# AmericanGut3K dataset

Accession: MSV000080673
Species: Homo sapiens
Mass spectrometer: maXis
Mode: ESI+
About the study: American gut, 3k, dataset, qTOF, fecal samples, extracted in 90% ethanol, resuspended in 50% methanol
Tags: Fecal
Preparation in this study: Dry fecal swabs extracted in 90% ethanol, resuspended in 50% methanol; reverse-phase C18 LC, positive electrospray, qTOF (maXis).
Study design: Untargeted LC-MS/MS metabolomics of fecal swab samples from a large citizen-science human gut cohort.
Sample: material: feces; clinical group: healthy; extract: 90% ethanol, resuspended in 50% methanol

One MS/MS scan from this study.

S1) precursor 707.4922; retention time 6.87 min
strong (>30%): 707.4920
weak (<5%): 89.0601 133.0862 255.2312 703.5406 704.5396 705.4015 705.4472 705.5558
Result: Tentative composition C35H72NaO12+. Another ion of the same compound would help confirm this.
